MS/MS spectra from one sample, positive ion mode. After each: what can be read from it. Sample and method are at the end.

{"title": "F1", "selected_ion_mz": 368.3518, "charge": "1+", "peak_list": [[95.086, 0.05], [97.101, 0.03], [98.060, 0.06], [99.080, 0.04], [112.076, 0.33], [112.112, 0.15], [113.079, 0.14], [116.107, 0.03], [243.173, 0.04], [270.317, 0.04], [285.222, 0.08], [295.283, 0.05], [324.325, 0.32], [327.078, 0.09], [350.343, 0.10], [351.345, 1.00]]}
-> Ion C23H46NO2+, likely [M+H]+ of C23H45NO2; structure open. Observed at 38.2 min.

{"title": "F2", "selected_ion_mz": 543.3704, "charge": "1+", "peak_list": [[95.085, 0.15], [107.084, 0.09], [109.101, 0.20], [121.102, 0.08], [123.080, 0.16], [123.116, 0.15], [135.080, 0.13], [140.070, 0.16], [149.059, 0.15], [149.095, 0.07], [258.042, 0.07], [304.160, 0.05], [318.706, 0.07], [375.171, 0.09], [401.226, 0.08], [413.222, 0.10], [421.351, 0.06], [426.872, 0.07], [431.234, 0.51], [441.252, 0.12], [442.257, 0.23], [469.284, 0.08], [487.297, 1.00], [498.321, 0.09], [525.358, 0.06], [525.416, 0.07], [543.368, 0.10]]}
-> Low-mass fragments fit 123.116 C9H15+, 121.102 C9H13+, 109.101 C8H13+, 95.085 C7H11+. Observed at 38.1 min.

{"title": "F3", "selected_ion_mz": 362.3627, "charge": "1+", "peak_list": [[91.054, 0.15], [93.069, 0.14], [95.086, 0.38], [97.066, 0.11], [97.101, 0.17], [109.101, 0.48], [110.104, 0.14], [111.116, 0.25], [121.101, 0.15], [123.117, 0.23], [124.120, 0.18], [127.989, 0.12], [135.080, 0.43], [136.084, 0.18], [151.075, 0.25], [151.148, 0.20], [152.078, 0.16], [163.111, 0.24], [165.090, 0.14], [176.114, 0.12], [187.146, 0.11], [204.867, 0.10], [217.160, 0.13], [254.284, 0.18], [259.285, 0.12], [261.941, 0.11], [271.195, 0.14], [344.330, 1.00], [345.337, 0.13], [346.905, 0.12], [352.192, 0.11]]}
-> Neutral losses: NH3 to 345.337. Low-mass fragments fit 151.148 C11H19+, 123.117 C9H15+, 121.101 C9H13+, 111.116 C8H15+, 109.101 C8H13+, 97.101 C7H13+, 97.066 C6H9O+, 95.086 C7H11+, 93.069 C7H9+, 91.054 C7H7+. Observed at 38.0 min.

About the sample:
Source: Homo sapiens
MS platform: LTQ Orbitrap Velos
Preparation in this study: MPLEx chloroform/methanol extraction of cell monolayers; lipid (organic) phase analysed by LC-MS/MS on an LTQ Orbitrap Velos, positive mode, HSS T3 column.
Run details: treatment: mock infection; material: primary human airway epithelial cells; method: lipidomics LC-MS/MS positive mode, HSS T3 column, LTQ Orbitrap Velos; time: 36 h
Study: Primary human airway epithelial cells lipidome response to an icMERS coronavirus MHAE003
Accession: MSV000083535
